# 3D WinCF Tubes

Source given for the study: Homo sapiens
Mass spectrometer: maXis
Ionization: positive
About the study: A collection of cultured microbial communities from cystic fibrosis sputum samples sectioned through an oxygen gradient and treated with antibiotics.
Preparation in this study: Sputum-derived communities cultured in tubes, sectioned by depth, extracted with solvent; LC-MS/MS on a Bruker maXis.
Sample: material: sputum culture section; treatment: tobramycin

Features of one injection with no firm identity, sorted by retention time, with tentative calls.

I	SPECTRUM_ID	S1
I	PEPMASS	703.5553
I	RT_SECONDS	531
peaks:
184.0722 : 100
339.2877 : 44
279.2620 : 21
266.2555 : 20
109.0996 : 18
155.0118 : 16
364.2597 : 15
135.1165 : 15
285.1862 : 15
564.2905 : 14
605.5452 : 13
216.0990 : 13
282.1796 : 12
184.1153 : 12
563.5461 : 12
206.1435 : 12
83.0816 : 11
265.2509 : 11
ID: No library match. No confident formula. Fragments with one fitting formula: 135.1165 C10H15+.

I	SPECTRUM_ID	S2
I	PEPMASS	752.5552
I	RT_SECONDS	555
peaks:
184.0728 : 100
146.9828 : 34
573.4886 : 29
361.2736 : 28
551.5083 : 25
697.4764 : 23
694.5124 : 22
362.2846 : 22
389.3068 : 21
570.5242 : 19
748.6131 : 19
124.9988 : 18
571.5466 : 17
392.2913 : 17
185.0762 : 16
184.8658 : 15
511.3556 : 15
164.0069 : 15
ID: Ion formula probably C43H79NO7P+.
Peak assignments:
- 694.5124 C40H73NO6P+
- 571.5466 C39H71O2+
- 570.5242 C38H68NO2+
- 511.3556 C29H52O5P+
- 362.2846 C26H36N+
- 361.2736 C23H37O3+
- 146.9828 C4H4O4P+
- 124.9988 C2H6O4P+

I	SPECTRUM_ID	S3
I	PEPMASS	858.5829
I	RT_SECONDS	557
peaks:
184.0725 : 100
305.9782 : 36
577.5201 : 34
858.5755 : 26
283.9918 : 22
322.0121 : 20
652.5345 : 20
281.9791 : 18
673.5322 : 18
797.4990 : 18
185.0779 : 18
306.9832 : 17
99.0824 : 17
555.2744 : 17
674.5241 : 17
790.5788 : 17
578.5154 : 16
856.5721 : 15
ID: Ion formula probably C46H85NO11P+.
Peak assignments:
- 858.5755 C46H85NO11P+ precursor
- 674.5241 C41H73NO4P+
- 578.5154 C36H68NO4+

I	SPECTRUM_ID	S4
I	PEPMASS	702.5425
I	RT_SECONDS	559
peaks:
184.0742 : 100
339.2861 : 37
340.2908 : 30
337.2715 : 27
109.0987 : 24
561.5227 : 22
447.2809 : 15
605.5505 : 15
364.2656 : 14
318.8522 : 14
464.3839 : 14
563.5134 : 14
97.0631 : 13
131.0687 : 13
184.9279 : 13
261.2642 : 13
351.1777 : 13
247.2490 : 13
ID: Ion formula probably C39H77NO7P+.
Peak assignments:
- 605.5505 C39H73O4+
- 563.5134 C33H72O4P+
- 561.5227 C37H69O3+
- 464.3839 C25H55NO4P+
- 339.2861 C21H39O3+
- 337.2715 C21H37O3+
- 131.0687 C6H11O3+
- 97.0631 C6H9O+

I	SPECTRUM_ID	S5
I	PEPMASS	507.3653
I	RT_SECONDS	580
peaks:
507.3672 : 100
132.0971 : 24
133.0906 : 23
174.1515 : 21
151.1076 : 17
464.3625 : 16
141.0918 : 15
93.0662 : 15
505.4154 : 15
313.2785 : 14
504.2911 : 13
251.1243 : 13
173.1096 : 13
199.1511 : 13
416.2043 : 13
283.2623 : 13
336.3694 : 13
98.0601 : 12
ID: Ion formula probably C28H52NaO6+. This spectrum alone may not be enough to confirm it. Much of the strong signal is not assigned to this ion.

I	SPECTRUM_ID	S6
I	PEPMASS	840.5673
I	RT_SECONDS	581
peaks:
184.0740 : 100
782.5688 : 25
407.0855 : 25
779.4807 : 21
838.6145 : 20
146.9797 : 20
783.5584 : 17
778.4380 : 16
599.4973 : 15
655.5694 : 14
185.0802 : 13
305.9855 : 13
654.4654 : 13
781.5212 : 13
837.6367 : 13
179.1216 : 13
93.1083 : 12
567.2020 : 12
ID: Ion formula probably C44H84NNaO10P+. This scan alone may not settle the call.
Peak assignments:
- 654.4654 C33H69NO9P+

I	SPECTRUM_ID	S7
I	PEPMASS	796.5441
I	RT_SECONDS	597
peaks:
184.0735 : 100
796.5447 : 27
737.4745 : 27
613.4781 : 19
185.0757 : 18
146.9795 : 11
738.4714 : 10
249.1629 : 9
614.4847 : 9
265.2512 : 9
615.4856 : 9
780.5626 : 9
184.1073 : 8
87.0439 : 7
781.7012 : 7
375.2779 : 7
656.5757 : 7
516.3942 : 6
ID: Ion formula probably C44H79NO9P+.
Peak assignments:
- 796.5447 C44H79NO9P+ precursor
- 738.4714 C40H69NO9P+
- 737.4745 C41H70O9P+
- 265.2512 C18H33O+
- 249.1629 C19H21+
- 87.0439 C4H7O2+

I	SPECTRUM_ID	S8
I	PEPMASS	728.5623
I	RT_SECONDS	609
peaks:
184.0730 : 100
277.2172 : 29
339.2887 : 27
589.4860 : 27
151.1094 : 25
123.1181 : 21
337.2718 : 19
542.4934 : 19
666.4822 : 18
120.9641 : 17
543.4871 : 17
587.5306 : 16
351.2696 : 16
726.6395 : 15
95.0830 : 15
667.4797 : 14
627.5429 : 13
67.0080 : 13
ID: Ion formula probably C41H79NO7P+. This spectrum alone may not be enough to confirm it.
Peak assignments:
- 666.4822 C38H69NO6P+
- 627.5429 C38H76O4P+
- 542.4934 C36H64NO2+
- 351.2696 C25H35O+
- 339.2887 C21H39O3+
- 337.2718 C21H37O3+
- 277.2172 C18H29O2+
